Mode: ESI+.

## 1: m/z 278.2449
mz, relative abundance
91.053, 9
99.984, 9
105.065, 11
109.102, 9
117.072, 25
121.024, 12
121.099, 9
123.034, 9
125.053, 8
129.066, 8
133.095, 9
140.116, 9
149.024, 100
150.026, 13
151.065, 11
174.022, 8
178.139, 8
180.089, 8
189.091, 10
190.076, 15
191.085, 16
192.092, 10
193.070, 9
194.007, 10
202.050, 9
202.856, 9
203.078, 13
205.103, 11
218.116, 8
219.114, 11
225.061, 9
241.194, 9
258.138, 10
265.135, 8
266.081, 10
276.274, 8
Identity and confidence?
Tentative composition C16H33NNaO+. Another ion of the same compound would help confirm this. Some main peaks are unassigned, so the spectrum may be mixed. RT 468 s.

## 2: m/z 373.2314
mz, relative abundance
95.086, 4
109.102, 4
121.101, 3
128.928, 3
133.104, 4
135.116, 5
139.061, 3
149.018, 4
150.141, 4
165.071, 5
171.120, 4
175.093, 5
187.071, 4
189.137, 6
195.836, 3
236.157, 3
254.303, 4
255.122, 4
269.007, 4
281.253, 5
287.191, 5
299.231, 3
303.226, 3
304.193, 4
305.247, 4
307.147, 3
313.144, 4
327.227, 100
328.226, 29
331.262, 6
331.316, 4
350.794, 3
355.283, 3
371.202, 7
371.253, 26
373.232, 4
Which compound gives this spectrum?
Precursor loses CH2O2 to 327.227. Ranked ion formulas (unconfirmed): C18H33N2O6+, score 0.11. RT 477 s.

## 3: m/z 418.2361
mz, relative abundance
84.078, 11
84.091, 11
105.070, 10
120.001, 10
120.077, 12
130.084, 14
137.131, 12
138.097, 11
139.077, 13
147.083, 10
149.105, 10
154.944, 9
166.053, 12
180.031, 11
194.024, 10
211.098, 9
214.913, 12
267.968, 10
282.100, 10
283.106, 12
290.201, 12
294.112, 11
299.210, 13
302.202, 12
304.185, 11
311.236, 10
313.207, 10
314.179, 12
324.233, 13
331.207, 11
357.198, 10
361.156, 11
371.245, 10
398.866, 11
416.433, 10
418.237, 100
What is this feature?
Tentative composition C25H33NNaO3+. Another ion of the same compound would help confirm this. RT 460 s.

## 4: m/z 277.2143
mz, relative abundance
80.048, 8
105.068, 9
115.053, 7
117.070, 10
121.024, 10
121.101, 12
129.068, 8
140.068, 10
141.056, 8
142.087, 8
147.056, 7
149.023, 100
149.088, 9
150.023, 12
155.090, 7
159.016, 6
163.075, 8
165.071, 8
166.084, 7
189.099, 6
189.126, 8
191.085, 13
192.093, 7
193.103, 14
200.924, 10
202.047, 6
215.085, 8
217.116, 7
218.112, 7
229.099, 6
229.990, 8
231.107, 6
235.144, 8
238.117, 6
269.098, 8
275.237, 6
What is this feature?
Small ions: 121.101 C9H13+. RT 475 s.

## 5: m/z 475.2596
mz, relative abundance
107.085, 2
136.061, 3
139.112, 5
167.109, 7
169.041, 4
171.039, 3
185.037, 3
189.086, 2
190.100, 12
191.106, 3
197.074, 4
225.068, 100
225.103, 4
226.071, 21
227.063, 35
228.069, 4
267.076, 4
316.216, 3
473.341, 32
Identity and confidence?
Tentative composition C28H40ClO4+. RT 441 s.
Peak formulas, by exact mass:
227.063 C15H12Cl+
225.103 C13H18ClO+
225.068 C12H14ClO2+
169.041 C9H10ClO+
139.112 C9H15O+

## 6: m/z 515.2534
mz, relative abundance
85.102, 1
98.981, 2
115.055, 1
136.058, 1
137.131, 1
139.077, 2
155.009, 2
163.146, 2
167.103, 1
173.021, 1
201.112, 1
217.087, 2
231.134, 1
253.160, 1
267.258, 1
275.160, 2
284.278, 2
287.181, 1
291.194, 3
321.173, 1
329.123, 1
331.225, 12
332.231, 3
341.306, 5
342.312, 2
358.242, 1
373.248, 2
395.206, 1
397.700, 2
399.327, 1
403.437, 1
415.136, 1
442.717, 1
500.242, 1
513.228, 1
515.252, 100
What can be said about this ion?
Small ions: 115.055 C9H7+, 85.102 C6H13+. RT 442 s.

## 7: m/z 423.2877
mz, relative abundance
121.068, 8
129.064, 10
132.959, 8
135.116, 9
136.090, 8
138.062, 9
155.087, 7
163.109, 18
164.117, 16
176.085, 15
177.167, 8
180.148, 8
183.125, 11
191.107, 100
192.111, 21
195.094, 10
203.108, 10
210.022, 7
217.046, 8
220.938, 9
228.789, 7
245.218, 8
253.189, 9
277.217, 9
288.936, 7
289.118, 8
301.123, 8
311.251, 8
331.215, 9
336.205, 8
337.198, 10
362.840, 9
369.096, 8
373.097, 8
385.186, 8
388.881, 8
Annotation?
Tentative composition C28H39O3+. This scan alone may not settle the call. RT 450 s.

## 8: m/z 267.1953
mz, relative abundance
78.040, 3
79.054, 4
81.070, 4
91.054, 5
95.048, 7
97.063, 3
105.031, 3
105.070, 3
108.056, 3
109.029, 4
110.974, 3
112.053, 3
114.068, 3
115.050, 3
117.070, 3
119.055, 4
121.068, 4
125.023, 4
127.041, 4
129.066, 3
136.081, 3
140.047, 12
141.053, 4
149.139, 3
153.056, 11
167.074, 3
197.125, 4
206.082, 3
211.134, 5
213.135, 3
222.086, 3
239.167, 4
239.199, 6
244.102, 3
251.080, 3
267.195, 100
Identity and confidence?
Tentative composition C16H27O3+. RT 444 s.

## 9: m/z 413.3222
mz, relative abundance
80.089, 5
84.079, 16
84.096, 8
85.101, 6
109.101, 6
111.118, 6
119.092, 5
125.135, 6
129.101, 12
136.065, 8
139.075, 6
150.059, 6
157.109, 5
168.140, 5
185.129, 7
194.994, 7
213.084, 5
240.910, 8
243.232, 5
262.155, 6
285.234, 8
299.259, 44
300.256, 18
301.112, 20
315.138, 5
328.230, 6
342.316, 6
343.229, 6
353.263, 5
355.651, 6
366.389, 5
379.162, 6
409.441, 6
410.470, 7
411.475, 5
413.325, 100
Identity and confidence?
Small ions: 109.101 C8H13+, 85.101 C6H13+. RT 489 s.

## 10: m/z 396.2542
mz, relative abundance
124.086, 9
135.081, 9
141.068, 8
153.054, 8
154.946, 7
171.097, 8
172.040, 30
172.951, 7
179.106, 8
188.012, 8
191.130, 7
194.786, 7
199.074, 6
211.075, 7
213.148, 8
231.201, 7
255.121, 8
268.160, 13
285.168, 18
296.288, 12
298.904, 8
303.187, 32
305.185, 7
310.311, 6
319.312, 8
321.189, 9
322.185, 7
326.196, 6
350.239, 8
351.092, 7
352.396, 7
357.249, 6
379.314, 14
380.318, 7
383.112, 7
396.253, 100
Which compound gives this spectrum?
Tentative composition C25H34NO3+. This scan alone may not settle the call. RT 458 s.

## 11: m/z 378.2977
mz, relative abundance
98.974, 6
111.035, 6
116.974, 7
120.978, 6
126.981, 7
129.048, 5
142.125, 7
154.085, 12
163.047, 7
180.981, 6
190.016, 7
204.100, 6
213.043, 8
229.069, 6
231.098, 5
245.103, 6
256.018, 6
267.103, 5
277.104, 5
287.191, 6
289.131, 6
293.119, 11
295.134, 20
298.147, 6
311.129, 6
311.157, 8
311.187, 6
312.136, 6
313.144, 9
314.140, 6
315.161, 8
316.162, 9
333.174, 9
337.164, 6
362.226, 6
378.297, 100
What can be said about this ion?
Composition C21H41NNaO3+; not identified further. Another ion of the same compound would help confirm this. RT 480 s.

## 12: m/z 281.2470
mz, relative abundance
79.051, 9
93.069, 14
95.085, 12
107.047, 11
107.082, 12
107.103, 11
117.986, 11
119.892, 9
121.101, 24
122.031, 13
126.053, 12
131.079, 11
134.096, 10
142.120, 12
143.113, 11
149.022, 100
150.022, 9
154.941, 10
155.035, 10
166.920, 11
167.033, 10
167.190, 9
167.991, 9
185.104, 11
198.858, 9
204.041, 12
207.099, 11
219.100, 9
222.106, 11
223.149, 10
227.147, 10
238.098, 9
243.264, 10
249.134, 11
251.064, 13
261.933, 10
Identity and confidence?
Tentative composition C18H33O2+. Some main peaks are unassigned, so the spectrum may be mixed. RT 456 s.

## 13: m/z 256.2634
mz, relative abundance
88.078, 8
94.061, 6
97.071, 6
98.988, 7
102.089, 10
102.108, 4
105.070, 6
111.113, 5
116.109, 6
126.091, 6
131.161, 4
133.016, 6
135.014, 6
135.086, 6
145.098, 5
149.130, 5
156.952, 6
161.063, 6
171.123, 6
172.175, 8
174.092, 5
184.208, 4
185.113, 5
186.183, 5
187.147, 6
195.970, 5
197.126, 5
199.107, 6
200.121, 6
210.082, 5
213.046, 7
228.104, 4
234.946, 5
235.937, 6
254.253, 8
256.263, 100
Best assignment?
Tentative composition C16H34NO+. This scan alone may not settle the call. RT 463 s.

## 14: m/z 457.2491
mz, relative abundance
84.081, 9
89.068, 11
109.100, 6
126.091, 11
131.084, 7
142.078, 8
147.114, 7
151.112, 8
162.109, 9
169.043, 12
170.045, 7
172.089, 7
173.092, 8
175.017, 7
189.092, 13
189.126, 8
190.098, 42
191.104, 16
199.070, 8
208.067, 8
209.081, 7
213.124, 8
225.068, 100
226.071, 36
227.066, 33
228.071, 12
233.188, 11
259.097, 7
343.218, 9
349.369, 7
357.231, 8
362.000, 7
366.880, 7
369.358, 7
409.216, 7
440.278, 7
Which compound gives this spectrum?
Small ions: 151.112 C10H15O+, 84.081 C5H10N+. RT 471 s.

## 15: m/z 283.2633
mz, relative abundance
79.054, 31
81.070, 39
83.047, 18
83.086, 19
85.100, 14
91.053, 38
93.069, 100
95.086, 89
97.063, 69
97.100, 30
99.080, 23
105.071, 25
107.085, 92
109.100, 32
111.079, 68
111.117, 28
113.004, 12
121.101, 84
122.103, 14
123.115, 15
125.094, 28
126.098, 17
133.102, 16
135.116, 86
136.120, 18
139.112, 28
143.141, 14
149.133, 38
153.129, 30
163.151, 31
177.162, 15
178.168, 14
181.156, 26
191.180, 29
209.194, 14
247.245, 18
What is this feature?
C18H35O2+; most likely C18H34O2 as [M+H]+. No structure assigned. Likely class: Fatty Acyls. RT 429 s.
Peak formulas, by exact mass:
149.133 C11H17+ (C7H18O2 lost)
139.112 C9H15O+ (C9H20O lost)
135.116 C10H15+ (C8H20O2 lost)
133.102 C10H13+ (C8H22O2 lost)
121.101 C9H13+ (C9H22O2 lost)
111.117 C8H15+ (C10H20O2 lost)
107.085 C8H11+ (C10H24O2 lost)
105.071 C8H9+ (C10H26O2 lost)
99.080 C6H11O+ (C12H24O lost)
97.100 C7H13+ (C11H22O2 lost)
95.086 C7H11+ (C11H24O2 lost)
93.069 C7H9+ (C11H26O2 lost)
83.086 C6H11+
81.070 C6H9+
79.054 C6H7+

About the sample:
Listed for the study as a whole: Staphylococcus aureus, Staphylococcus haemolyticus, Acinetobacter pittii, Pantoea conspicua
Acquired on: maXis
Sample: extract: 50% methanol; method: C18 reversed phase, positive mode, maXis Impact; material: bacterial isolate extract
Study: Metabolome vs Metagenome Project
